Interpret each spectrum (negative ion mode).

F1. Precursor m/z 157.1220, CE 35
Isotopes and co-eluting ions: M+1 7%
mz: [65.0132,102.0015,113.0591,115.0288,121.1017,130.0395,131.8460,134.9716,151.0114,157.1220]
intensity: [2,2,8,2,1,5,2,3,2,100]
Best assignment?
Precursor loses 2 H2O to 121.1017. tR 1618 s.

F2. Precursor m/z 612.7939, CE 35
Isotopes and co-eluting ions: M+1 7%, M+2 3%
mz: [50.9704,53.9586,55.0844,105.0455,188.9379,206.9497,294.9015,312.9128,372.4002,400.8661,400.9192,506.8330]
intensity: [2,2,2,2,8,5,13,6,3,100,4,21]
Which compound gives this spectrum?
Reads as inorganic or metal-containing ion. Confidence 0.80. tR 1588 s.

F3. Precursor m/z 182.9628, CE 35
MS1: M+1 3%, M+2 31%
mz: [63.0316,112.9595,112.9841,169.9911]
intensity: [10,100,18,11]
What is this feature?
Reads as inorganic or metal-containing ion. Confidence 0.65. tR 897 s.

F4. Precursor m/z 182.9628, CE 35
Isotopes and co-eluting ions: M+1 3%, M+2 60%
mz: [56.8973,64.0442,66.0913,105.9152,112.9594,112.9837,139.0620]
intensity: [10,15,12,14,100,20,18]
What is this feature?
Reads as inorganic or metal-containing ion. Confidence 0.65. tR 1458 s.

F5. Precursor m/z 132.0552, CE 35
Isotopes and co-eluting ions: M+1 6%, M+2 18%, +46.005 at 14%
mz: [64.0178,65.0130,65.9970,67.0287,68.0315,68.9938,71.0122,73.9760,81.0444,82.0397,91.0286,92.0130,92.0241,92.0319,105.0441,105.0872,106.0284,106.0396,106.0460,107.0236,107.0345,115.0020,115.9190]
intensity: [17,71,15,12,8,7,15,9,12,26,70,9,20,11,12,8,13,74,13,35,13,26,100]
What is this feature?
Precursor loses HCN to 105.0441. tR 1092 s.

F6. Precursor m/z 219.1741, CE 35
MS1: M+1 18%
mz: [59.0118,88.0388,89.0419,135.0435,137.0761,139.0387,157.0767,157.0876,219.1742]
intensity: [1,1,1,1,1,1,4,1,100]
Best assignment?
Tentative composition C15H23O-. This spectrum alone may not be enough to confirm it. tR 201 s.

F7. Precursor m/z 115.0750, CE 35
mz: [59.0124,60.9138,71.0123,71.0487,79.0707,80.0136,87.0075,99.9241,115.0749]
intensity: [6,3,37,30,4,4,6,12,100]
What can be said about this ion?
No annotation. The spectrum may be mixed. tR 569 s.

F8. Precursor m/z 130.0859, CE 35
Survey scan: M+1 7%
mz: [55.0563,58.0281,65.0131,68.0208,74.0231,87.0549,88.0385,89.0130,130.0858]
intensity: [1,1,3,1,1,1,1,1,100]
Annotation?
Precursor loses C3H6 to 88.0385, C4H8 to 74.0231. tR 295 s.

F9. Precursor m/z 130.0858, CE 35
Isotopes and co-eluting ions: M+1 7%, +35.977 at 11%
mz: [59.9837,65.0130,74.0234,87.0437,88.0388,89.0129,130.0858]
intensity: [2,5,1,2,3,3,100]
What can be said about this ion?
Precursor loses C3H6 to 88.0388, C4H8 to 74.0234. tR 324 s.

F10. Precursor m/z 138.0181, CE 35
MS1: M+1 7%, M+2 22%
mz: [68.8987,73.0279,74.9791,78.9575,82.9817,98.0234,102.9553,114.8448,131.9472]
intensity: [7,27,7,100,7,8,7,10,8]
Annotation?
Reads as inorganic or metal-containing ion. Confidence 0.65. tR 782 s.

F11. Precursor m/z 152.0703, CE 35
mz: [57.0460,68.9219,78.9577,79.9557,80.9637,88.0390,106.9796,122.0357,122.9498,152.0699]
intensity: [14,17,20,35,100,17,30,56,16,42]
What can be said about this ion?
Low-mass fragments fit 122.0357 C5H4N3O-, 57.0460 C2H5N2-. The spectrum may be mixed. tR 549 s.

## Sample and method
Species: Mus musculus
Mass spectrometer: Thermo Q Exactive Orbitrap
Study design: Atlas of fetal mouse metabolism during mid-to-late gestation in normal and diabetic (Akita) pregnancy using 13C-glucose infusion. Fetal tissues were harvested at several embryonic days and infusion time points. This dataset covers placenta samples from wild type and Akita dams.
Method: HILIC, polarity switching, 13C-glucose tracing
Genotype: Akita (diabetic dam)
Material: placenta
This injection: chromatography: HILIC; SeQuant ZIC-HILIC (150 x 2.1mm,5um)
Project: Atlas of fetal metabolism during mid-to-late gestation and diabetic pregnancy. Dynamic Labelling experiment.
